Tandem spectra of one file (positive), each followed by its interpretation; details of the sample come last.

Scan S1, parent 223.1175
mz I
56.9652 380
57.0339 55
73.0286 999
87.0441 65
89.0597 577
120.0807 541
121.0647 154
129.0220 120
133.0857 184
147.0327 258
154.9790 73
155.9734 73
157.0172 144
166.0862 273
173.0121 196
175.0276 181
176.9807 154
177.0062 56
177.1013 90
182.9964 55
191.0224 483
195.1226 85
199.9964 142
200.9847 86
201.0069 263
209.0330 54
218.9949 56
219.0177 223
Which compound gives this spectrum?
Low-mass fragments fit 120.0807 C8H10N+, 89.0597 C4H9O2+, 87.0441 C4H7O2+, 73.0286 C3H5O2+, 57.0339 C3H5O+. Often a marker: 120.0807 (phenylalanine immonium), 89.0597 (polyethylene glycol unit); isomers are possible. Observed at 0.9 min.

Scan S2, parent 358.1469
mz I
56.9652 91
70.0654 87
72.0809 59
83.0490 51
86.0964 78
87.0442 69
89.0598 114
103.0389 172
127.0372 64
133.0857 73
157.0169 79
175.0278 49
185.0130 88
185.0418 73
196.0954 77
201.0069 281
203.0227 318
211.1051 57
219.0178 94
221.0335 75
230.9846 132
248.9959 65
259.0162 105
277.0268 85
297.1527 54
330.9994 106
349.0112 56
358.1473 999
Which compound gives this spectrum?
Best ion formula, uncertain: C14H25NNaO8+. This ion alone may not settle the call. Observed at 0.9 min.

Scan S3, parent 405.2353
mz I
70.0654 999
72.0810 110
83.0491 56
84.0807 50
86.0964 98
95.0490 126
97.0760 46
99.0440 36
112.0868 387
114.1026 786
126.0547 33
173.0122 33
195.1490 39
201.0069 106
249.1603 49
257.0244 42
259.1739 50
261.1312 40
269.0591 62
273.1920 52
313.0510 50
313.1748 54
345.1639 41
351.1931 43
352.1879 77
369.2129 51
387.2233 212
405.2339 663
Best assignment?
Low-mass fragments fit 114.1026 C5H12N3+, 112.0868 C5H10N3+, 95.0490 C6H7O+, 86.0964 C5H12N+, 84.0807 C5H10N+, 83.0491 C5H7O+, 72.0810 C4H10N+, 70.0654 C4H8N+. Often a marker: 70.0654 (proline immonium); isomers are possible. Ranked ion formulas (unconfirmed): C17H33N4O7+ 0.41. Observed at 0.9 min.

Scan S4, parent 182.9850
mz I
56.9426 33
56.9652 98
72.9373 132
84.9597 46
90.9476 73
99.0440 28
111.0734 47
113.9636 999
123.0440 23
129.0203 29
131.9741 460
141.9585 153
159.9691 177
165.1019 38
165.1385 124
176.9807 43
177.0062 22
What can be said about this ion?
Likely inorganic or metal-containing ion. Observed at 0.9 min.

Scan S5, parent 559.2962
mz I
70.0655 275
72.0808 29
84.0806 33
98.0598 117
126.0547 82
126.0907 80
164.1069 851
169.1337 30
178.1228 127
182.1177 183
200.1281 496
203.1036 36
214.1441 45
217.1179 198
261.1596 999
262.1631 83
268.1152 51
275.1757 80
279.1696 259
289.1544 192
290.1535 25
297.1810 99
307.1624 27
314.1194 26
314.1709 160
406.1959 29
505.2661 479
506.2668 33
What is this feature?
Losses from the precursor: 3 H2O to 505.2661. Low-mass fragments fit 164.1069 C10H14NO+, 126.0547 C6H8NO2+, 98.0598 C5H8NO+, 70.0655 C4H8N+. Often a marker: 70.0655 (proline immonium); isomers are possible. Ranked ion formulas (unconfirmed): C25H43N4O10+ 0.12. Observed at 0.9 min.

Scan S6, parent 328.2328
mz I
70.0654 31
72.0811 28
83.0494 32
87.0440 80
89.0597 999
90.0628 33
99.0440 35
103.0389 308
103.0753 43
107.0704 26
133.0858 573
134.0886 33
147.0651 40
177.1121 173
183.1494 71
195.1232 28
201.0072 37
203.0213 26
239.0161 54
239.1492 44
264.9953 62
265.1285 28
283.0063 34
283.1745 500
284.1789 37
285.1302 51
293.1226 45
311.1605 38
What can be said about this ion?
Ion C14H34NO7+, likely [M+NH4]+ of C14H30O7; structure open. Likely class: Organooxygen compounds. Observed at 0.9 min.
Assigned peaks: 283.1745 C12H27O7+ (C2H7N lost); 239.1492 C10H23O6+ (C4H11NO lost); 177.1121 C8H17O4+; 103.0753 C5H11O2+; 103.0389 C4H7O3+; 89.0597 C4H9O2+; 87.0440 C4H7O2+
Structure candidates for C14H30O7 [M+NH4]+, most likely first: CCOCCOCCOCCOCCOCCOCCO (0.38); CCC(O)COCCOCCOCCOCCOCCO (0.04); none of these (0.58)

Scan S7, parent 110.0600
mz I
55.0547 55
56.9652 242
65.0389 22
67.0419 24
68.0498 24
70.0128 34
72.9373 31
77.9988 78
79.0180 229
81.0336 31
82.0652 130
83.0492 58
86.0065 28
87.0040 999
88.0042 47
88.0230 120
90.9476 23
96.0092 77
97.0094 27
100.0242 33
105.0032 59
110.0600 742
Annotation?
Best ion formula, uncertain: C6H8NO+. This scan alone may not settle the call. Much of the strong signal is not assigned to this ion. Observed at 0.9 min.

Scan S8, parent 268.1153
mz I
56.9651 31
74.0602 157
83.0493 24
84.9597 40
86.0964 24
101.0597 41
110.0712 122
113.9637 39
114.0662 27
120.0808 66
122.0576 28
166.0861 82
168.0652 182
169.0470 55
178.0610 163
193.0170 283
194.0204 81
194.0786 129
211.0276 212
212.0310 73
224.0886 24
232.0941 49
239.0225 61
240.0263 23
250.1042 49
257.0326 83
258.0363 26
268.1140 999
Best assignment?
Losses from the precursor: H2O to 250.1042, 2 H2O to 232.0941. Low-mass fragments fit 114.0662 C4H8N3O+, 110.0712 C5H8N3+, 101.0597 C5H9O2+, 86.0964 C5H12N+, 83.0493 C5H7O+, 74.0602 C3H8NO+. Often a marker: 110.0712 (histidine immonium); isomers are possible. Observed at 0.9 min.

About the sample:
Source: Homo sapiens
MS platform: Q Exactive
Study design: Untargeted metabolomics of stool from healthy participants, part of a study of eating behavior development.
This injection: material: stool; method: C18 RP-UHPLC, Q Exactive, positive mode; extract: ethanol-water (9:1); clinical group: healthy
Data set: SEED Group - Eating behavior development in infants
Keywords: Metabolomics
